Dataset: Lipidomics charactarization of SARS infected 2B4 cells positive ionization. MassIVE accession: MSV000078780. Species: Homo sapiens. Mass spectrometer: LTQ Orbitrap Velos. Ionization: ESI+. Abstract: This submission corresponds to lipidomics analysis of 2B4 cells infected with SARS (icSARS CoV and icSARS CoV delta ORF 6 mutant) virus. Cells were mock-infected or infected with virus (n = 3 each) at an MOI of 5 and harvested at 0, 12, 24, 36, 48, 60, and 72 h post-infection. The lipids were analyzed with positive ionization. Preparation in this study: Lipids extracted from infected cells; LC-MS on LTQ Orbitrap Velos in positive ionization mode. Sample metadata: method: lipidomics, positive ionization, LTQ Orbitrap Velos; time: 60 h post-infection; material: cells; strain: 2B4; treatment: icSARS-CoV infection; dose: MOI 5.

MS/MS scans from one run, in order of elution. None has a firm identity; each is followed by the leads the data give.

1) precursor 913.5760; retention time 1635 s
(282.983, 22)|(283.971, 6)|(284.979, 4) = C10H6O8P+|(341.346, 4)|(369.244, 8)|(630.590, 4)|(631.583, 11)|(651.571, 8)|(652.599, 15)|(653.584, 100)|(671.668, 5)|(857.626, 3)|(895.698, 13)|(913.587, 10)
Call: C47H87NaO13P+; most likely C47H87O13P as [M+Na]+. No structure assigned. A better scan would help confirm this.

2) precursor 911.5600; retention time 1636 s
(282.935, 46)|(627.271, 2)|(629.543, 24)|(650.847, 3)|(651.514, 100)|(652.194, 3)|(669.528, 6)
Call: Likely the lipid PI 38:3 (C47H85O13P, [M+Na]+). A better scan would help confirm this.

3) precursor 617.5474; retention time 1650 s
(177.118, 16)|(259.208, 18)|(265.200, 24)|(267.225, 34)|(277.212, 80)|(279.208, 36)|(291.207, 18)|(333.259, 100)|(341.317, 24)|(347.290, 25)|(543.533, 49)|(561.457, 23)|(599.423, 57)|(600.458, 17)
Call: Tentative composition C40H73O4+.

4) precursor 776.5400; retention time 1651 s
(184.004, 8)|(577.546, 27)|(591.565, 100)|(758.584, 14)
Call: The ion is C41H79NO10P+. A better scan would help confirm this.

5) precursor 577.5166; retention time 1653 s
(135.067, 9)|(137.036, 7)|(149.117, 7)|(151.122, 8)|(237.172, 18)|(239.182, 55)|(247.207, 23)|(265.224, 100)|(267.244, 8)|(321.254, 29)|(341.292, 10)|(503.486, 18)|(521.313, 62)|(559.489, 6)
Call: The ion is C37H69O4+. A better scan would help confirm this.

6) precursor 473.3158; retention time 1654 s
(305.130, 13) = C17H22O3P+|(361.192, 100) = C21H30O3P+|(417.254, 26) = C25H38O3P+|(473.316, 2) = C29H46O3P+ precursor
Call: Tentative composition C29H46O3P+. Class: Benzene and substituted derivatives.
Candidates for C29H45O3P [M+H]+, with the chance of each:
CC(C)(C)c1ccc(OP(C)(=O)Oc2ccc(C(C)(C)C)cc2C(C)(C)C)c(C(C)(C)C)c1 (0.30)
bis(2,4-ditert-butylphenyl) methyl phosphite, COP(Oc1ccc(C(C)(C)C)cc1C(C)(C)C)Oc1ccc(C(C)(C)C)cc1C(C)(C)C (0.11)
Cc1cc(C(C)(C)C)c(OP(O)Oc2ccc(C(C)(C)C)cc2C(C)(C)C)c(C(C)(C)C)c1 (0.04)
Cc1cc(C(C)(C)C)cc(C(C)(C)C)c1OP(O)Oc1ccc(C(C)(C)C)cc1C(C)(C)C (0.03)
none of these (0.52)

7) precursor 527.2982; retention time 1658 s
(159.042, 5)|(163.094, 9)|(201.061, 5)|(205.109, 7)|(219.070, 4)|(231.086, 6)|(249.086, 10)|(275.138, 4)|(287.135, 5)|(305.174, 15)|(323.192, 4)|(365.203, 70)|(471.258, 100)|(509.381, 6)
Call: Tentative composition C31H43O7+. A better scan would help confirm this. Much of the strong signal is not assigned to this ion.

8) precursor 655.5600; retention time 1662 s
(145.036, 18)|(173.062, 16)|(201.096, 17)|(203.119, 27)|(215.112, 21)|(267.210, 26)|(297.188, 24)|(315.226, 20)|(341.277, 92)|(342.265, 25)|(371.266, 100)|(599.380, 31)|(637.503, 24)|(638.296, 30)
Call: Tentative composition C43H75O4+. A better scan would help confirm this. Much of the strong signal is not assigned to this ion.

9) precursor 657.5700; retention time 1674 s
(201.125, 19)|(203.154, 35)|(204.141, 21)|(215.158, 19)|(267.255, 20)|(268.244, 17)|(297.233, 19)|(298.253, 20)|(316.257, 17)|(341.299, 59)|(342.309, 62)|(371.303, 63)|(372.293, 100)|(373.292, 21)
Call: Tentative composition C43H75O4+. What was isolated is the M+2 isotope of that ion.

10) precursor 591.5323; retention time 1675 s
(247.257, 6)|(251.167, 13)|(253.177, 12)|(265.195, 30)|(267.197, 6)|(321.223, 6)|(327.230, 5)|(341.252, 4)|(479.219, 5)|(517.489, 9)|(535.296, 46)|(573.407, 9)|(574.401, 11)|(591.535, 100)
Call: The ion is C38H71O4+. A better scan would help confirm this.

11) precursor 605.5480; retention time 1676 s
(135.069, 6)|(151.091, 7)|(165.127, 6) = C11H17O+|(239.189, 7)|(247.213, 21)|(249.217, 8)|(265.217, 100) = C17H29O2+|(266.202, 8)|(267.232, 39) = C17H31O2+|(293.263, 22)|(321.255, 32) = C24H33+|(349.346, 9) = C24H45O+|(531.515, 24) = C36H67O2+|(549.526, 7)
Call: Tentative composition C39H73O4+.

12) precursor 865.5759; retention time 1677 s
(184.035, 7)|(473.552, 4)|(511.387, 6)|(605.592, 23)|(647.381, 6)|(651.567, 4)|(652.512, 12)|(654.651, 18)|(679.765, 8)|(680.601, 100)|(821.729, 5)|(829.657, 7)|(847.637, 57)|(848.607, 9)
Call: Tentative composition C45H86O13P+. Another ion of the same compound would help confirm this.

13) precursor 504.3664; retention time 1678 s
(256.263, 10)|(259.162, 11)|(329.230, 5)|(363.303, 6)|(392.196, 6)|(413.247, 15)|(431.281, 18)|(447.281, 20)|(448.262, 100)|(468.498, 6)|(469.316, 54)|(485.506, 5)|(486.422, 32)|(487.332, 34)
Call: Tentative composition C30H50NO5+. A better scan would help confirm this.

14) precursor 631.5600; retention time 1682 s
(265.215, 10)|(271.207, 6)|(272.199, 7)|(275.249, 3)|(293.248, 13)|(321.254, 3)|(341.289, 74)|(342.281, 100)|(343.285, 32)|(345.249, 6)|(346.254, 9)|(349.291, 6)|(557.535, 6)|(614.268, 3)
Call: Tentative composition C41H75O4+. A better scan would help confirm this. Much of the strong signal is not assigned to this ion.

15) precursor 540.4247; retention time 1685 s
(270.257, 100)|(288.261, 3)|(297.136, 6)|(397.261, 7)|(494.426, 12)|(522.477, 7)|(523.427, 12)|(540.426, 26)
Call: Tentative composition C31H58NO6+. A better scan would help confirm this.

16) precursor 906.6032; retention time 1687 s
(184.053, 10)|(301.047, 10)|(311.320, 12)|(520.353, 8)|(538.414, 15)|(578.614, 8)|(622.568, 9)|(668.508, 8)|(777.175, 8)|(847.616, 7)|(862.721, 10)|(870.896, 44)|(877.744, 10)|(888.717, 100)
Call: Tentative composition C47H89NO13P+. Another ion of the same compound would help confirm this. Much of the strong signal is not assigned to this ion.

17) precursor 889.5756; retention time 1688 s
(282.965, 36)|(284.028, 13)|(285.008, 8)|(605.510, 5) = C38H69O5+|(606.626, 4)|(607.594, 16)|(627.564, 7)|(628.586, 12)|(629.579, 100)|(647.619, 3)|(845.727, 6)|(853.623, 4)|(871.657, 32)|(872.671, 3)
Call: Likely the lipid PI 38:3 (C47H85O13P, [M+H]+). A better scan would help confirm this.

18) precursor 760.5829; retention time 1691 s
(184.039, 100) = C11H6NO2+|(494.331, 3)|(504.349, 3)|(522.356, 29) = C26H53NO7P+|(575.586, 4)|(603.558, 4)|(606.582, 2)|(742.576, 12) = C42H81NO7P+
Call: Tentative composition C42H83NO8P+. A better scan would help confirm this.

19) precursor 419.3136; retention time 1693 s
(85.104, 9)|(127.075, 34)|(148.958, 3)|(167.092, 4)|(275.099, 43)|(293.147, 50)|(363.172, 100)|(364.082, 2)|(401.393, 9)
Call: The ion is C26H43O4+. A better scan would help confirm this. Much of the strong signal is not assigned to this ion.

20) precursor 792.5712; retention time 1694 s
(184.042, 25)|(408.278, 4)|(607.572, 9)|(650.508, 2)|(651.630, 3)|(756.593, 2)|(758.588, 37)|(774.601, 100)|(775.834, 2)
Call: The ion is C42H83NO10P+. A better scan would help confirm this. Much of the strong signal is not assigned to this ion.

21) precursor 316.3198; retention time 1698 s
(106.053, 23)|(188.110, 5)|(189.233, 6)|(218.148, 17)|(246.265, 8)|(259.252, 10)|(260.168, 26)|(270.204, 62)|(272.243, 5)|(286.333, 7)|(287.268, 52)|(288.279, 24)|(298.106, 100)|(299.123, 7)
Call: Tentative composition C19H42NO2+.

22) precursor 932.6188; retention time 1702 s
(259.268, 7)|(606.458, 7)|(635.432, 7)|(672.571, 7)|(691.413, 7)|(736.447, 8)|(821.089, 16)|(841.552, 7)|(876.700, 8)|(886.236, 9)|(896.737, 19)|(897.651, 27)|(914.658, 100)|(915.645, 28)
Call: Tentative composition C49H91NO13P+. Much of the strong signal is not assigned to this ion.

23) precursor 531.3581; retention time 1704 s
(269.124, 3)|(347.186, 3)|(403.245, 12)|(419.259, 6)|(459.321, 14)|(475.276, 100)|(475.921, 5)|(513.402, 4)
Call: Tentative composition C32H52O4P+. A better scan would help confirm this. Much of the strong signal is not assigned to this ion.

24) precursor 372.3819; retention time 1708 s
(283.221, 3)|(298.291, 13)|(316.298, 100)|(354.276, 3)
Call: Tentative composition C23H50NO2+. A better scan would help confirm this. Much of the strong signal is not assigned to this ion.

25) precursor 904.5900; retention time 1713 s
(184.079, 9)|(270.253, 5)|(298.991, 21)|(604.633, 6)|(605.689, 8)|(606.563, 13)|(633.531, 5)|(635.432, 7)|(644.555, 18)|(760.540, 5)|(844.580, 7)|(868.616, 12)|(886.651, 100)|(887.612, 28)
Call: Tentative composition C45H88NNaO13P+. Another ion of the same compound would help confirm this. Much of the strong signal is not assigned to this ion.

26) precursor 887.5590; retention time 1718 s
(265.023, 2)|(282.967, 100)|(283.921, 2)|(341.321, 3)|(343.282, 2)|(510.475, 2)|(511.467, 3)|(603.331, 4)|(605.585, 48) = C40H77O3+|(627.550, 97)|(645.568, 8) = C38H77O7+|(869.611, 7)
Call: Tentative composition C47H84O13P+. A better scan would help confirm this.

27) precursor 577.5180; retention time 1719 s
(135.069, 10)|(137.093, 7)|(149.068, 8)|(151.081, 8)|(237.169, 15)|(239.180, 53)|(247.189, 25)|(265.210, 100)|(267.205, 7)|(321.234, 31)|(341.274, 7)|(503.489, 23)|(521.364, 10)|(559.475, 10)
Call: The ion is C37H69O4+. A better scan would help confirm this.

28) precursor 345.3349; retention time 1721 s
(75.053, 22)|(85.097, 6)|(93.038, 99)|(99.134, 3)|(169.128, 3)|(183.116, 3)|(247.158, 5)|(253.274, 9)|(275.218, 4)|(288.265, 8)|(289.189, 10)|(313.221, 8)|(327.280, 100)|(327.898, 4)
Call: Tentative composition C21H45O3+. A better scan would help confirm this. Much of the strong signal is not assigned to this ion.

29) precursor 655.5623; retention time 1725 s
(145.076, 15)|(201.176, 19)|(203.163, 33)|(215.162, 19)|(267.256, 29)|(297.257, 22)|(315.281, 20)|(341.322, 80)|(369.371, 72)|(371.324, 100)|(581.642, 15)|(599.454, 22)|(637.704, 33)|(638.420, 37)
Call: The ion is C43H75O4+. A better scan would help confirm this.
